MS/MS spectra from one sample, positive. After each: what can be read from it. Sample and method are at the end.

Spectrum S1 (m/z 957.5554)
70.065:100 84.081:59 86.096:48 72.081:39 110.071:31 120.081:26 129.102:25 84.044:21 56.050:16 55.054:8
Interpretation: Low-mass fragments fit 110.071 C5H8N3+, 86.096 C5H12N+, 84.081 C5H10N+, 84.044 C4H6NO+, 72.081 C4H10N+, 70.065 C4H8N+, 56.050 C3H6N+, 55.054 C4H7+. tR 313 s.

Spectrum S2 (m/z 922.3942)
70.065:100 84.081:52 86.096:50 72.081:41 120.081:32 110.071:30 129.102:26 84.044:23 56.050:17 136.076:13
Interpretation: Low-mass fragments fit 136.076 C8H10NO+, 110.071 C5H8N3+, 86.096 C5H12N+, 84.081 C5H10N+, 84.044 C4H6NO+, 72.081 C4H10N+, 70.065 C4H8N+, 56.050 C3H6N+. tR 313 s.

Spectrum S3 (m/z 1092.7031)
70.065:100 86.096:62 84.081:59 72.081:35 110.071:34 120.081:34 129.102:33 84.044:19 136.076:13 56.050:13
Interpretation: Low-mass fragments fit 136.076 C8H10NO+, 110.071 C5H8N3+, 86.096 C5H12N+, 84.081 C5H10N+, 84.044 C4H6NO+, 72.081 C4H10N+, 70.065 C4H8N+, 56.050 C3H6N+. tR 313 s.

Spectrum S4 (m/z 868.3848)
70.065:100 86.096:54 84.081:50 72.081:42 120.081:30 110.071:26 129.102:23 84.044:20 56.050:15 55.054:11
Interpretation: Low-mass fragments fit 110.071 C5H8N3+, 86.096 C5H12N+, 84.081 C5H10N+, 84.044 C4H6NO+, 72.081 C4H10N+, 70.065 C4H8N+, 56.050 C3H6N+, 55.054 C4H7+. tR 314 s.

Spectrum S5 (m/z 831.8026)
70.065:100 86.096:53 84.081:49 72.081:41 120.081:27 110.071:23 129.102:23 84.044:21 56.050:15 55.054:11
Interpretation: Low-mass fragments fit 110.071 C5H8N3+, 86.096 C5H12N+, 84.081 C5H10N+, 84.044 C4H6NO+, 72.081 C4H10N+, 70.065 C4H8N+, 56.050 C3H6N+, 55.054 C4H7+. tR 314 s.

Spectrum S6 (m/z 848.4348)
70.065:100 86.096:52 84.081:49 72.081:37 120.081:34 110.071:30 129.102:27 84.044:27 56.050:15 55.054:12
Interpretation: Low-mass fragments fit 110.071 C5H8N3+, 86.096 C5H12N+, 84.081 C5H10N+, 84.044 C4H6NO+, 72.081 C4H10N+, 70.065 C4H8N+, 56.050 C3H6N+, 55.054 C4H7+. tR 314 s.

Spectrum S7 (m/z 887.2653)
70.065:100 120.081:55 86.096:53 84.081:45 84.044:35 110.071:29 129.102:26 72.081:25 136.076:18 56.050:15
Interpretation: Low-mass fragments fit 136.076 C8H10NO+, 110.071 C5H8N3+, 86.096 C5H12N+, 84.081 C5H10N+, 84.044 C4H6NO+, 72.081 C4H10N+, 70.065 C4H8N+, 56.050 C3H6N+. tR 314 s.

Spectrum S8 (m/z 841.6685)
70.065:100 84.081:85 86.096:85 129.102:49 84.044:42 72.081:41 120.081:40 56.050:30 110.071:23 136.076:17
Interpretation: Low-mass fragments fit 136.076 C8H10NO+, 110.071 C5H8N3+, 86.096 C5H12N+, 84.081 C5H10N+, 84.044 C4H6NO+, 72.081 C4H10N+, 70.065 C4H8N+, 56.050 C3H6N+. tR 314 s.

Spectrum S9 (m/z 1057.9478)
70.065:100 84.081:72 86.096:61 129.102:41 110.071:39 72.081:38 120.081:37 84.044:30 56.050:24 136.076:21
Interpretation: Low-mass fragments fit 136.076 C8H10NO+, 110.071 C5H8N3+, 86.096 C5H12N+, 84.081 C5H10N+, 84.044 C4H6NO+, 72.081 C4H10N+, 70.065 C4H8N+, 56.050 C3H6N+. tR 315 s.

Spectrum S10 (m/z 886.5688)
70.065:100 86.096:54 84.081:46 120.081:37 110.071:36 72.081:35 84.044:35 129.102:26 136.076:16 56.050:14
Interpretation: Low-mass fragments fit 136.076 C8H10NO+, 110.071 C5H8N3+, 86.096 C5H12N+, 84.081 C5H10N+, 84.044 C4H6NO+, 72.081 C4H10N+, 70.065 C4H8N+, 56.050 C3H6N+. tR 315 s.

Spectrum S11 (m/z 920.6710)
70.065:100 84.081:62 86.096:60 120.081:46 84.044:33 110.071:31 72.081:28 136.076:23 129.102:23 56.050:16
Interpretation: Low-mass fragments fit 136.076 C8H10NO+, 110.071 C5H8N3+, 86.096 C5H12N+, 84.081 C5H10N+, 84.044 C4H6NO+, 72.081 C4H10N+, 70.065 C4H8N+, 56.050 C3H6N+. tR 315 s.

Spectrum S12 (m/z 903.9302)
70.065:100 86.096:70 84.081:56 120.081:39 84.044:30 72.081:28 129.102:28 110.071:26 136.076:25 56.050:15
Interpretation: Low-mass fragments fit 136.076 C8H10NO+, 110.071 C5H8N3+, 86.096 C5H12N+, 84.081 C5H10N+, 84.044 C4H6NO+, 72.081 C4H10N+, 70.065 C4H8N+, 56.050 C3H6N+. tR 315 s.

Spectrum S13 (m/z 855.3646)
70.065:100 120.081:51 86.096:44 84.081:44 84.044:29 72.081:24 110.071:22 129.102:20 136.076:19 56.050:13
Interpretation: Low-mass fragments fit 136.076 C8H10NO+, 110.071 C5H8N3+, 86.096 C5H12N+, 84.081 C5H10N+, 84.044 C4H6NO+, 72.081 C4H10N+, 70.065 C4H8N+, 56.050 C3H6N+. tR 315 s.

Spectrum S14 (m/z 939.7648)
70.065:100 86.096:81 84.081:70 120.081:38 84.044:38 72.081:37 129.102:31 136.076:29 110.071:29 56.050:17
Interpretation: Low-mass fragments fit 136.076 C8H10NO+, 110.071 C5H8N3+, 86.096 C5H12N+, 84.081 C5H10N+, 84.044 C4H6NO+, 72.081 C4H10N+, 70.065 C4H8N+, 56.050 C3H6N+. tR 315 s.

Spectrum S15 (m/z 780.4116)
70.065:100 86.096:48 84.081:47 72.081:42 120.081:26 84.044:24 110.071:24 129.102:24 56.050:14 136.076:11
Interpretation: Low-mass fragments fit 136.076 C8H10NO+, 110.071 C5H8N3+, 86.096 C5H12N+, 84.081 C5H10N+, 84.044 C4H6NO+, 72.081 C4H10N+, 70.065 C4H8N+, 56.050 C3H6N+. tR 316 s.

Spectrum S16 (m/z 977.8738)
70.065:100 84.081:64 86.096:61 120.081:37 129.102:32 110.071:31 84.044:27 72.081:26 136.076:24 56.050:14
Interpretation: Low-mass fragments fit 136.076 C8H10NO+, 110.071 C5H8N3+, 86.096 C5H12N+, 84.081 C5H10N+, 84.044 C4H6NO+, 72.081 C4H10N+, 70.065 C4H8N+, 56.050 C3H6N+. tR 316 s.

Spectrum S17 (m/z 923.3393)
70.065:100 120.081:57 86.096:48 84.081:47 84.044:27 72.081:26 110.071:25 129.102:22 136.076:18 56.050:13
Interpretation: Low-mass fragments fit 136.076 C8H10NO+, 110.071 C5H8N3+, 86.096 C5H12N+, 84.081 C5H10N+, 84.044 C4H6NO+, 72.081 C4H10N+, 70.065 C4H8N+, 56.050 C3H6N+. tR 316 s.

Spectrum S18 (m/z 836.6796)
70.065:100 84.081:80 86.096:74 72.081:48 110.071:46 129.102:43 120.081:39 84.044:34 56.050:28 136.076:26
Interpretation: Low-mass fragments fit 136.076 C8H10NO+, 110.071 C5H8N3+, 86.096 C5H12N+, 84.081 C5H10N+, 84.044 C4H6NO+, 72.081 C4H10N+, 70.065 C4H8N+, 56.050 C3H6N+. tR 316 s.

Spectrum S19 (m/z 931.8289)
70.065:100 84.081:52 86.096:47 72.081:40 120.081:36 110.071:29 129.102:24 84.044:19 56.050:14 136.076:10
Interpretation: Low-mass fragments fit 136.076 C8H10NO+, 110.071 C5H8N3+, 86.096 C5H12N+, 84.081 C5H10N+, 84.044 C4H6NO+, 72.081 C4H10N+, 70.065 C4H8N+, 56.050 C3H6N+. tR 316 s.

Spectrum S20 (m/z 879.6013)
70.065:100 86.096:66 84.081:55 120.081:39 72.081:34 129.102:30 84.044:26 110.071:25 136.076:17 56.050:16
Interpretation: Low-mass fragments fit 136.076 C8H10NO+, 110.071 C5H8N3+, 86.096 C5H12N+, 84.081 C5H10N+, 84.044 C4H6NO+, 72.081 C4H10N+, 70.065 C4H8N+, 56.050 C3H6N+. tR 316 s.

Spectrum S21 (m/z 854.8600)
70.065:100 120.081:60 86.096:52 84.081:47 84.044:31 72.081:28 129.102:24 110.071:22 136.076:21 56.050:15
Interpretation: Low-mass fragments fit 136.076 C8H10NO+, 110.071 C5H8N3+, 86.096 C5H12N+, 84.081 C5H10N+, 84.044 C4H6NO+, 72.081 C4H10N+, 70.065 C4H8N+, 56.050 C3H6N+. tR 317 s.

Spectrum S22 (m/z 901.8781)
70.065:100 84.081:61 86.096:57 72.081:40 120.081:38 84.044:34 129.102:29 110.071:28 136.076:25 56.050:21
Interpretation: Low-mass fragments fit 136.076 C8H10NO+, 110.071 C5H8N3+, 86.096 C5H12N+, 84.081 C5H10N+, 84.044 C4H6NO+, 72.081 C4H10N+, 70.065 C4H8N+, 56.050 C3H6N+. tR 317 s.

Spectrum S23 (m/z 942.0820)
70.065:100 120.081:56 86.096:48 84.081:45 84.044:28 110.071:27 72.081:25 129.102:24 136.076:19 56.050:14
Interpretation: Low-mass fragments fit 136.076 C8H10NO+, 110.071 C5H8N3+, 86.096 C5H12N+, 84.081 C5H10N+, 84.044 C4H6NO+, 72.081 C4H10N+, 70.065 C4H8N+, 56.050 C3H6N+. tR 317 s.

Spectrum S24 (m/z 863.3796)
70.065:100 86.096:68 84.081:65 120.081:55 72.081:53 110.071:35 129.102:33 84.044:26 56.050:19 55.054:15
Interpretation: Low-mass fragments fit 110.071 C5H8N3+, 86.096 C5H12N+, 84.081 C5H10N+, 84.044 C4H6NO+, 72.081 C4H10N+, 70.065 C4H8N+, 56.050 C3H6N+, 55.054 C4H7+. tR 317 s.

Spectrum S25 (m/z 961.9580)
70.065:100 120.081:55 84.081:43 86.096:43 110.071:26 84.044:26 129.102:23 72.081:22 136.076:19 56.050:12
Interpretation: Low-mass fragments fit 136.076 C8H10NO+, 110.071 C5H8N3+, 86.096 C5H12N+, 84.081 C5H10N+, 84.044 C4H6NO+, 72.081 C4H10N+, 70.065 C4H8N+, 56.050 C3H6N+. tR 317 s.

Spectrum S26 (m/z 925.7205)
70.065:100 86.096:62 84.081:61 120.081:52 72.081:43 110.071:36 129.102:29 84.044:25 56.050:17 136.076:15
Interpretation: Low-mass fragments fit 136.076 C8H10NO+, 110.071 C5H8N3+, 86.096 C5H12N+, 84.081 C5H10N+, 84.044 C4H6NO+, 72.081 C4H10N+, 70.065 C4H8N+, 56.050 C3H6N+. tR 317 s.

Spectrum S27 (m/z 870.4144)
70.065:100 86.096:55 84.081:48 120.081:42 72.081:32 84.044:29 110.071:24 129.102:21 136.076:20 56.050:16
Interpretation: Low-mass fragments fit 136.076 C8H10NO+, 110.071 C5H8N3+, 86.096 C5H12N+, 84.081 C5H10N+, 84.044 C4H6NO+, 72.081 C4H10N+, 70.065 C4H8N+, 56.050 C3H6N+. tR 318 s.

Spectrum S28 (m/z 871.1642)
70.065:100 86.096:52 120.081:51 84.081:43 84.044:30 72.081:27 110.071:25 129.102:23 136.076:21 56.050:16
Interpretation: Low-mass fragments fit 136.076 C8H10NO+, 110.071 C5H8N3+, 86.096 C5H12N+, 84.081 C5H10N+, 84.044 C4H6NO+, 72.081 C4H10N+, 70.065 C4H8N+, 56.050 C3H6N+. tR 318 s.

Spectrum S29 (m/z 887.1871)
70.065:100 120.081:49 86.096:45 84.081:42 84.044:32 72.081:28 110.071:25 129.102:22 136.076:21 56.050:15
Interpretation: Low-mass fragments fit 136.076 C8H10NO+, 110.071 C5H8N3+, 86.096 C5H12N+, 84.081 C5H10N+, 84.044 C4H6NO+, 72.081 C4H10N+, 70.065 C4H8N+, 56.050 C3H6N+. tR 318 s.

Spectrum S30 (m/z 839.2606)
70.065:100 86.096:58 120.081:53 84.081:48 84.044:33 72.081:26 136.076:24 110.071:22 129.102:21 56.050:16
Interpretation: Low-mass fragments fit 136.076 C8H10NO+, 110.071 C5H8N3+, 86.096 C5H12N+, 84.081 C5H10N+, 84.044 C4H6NO+, 72.081 C4H10N+, 70.065 C4H8N+, 56.050 C3H6N+. tR 318 s.

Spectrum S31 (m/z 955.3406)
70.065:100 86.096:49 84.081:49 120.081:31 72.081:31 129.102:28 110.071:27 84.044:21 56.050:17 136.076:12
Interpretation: Low-mass fragments fit 136.076 C8H10NO+, 110.071 C5H8N3+, 86.096 C5H12N+, 84.081 C5H10N+, 84.044 C4H6NO+, 72.081 C4H10N+, 70.065 C4H8N+, 56.050 C3H6N+. tR 318 s.

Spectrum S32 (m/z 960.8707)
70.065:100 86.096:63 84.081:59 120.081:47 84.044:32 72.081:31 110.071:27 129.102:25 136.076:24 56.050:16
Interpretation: Low-mass fragments fit 136.076 C8H10NO+, 110.071 C5H8N3+, 86.096 C5H12N+, 84.081 C5H10N+, 84.044 C4H6NO+, 72.081 C4H10N+, 70.065 C4H8N+, 56.050 C3H6N+. tR 318 s.

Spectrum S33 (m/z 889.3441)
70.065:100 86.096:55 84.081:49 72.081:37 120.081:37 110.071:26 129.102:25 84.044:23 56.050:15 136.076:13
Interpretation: Low-mass fragments fit 136.076 C8H10NO+, 110.071 C5H8N3+, 86.096 C5H12N+, 84.081 C5H10N+, 84.044 C4H6NO+, 72.081 C4H10N+, 70.065 C4H8N+, 56.050 C3H6N+. tR 319 s.

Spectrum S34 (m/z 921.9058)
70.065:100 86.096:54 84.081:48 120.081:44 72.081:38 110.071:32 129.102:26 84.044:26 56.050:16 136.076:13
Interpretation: Low-mass fragments fit 136.076 C8H10NO+, 110.071 C5H8N3+, 86.096 C5H12N+, 84.081 C5H10N+, 84.044 C4H6NO+, 72.081 C4H10N+, 70.065 C4H8N+, 56.050 C3H6N+. tR 319 s.

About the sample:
Species: Mus musculus
Instrument: Q Exactive
Material: liver
Genotype: wild type
Extract: 70% methanol
Study: BAAT knockout mouse metabolome
Repository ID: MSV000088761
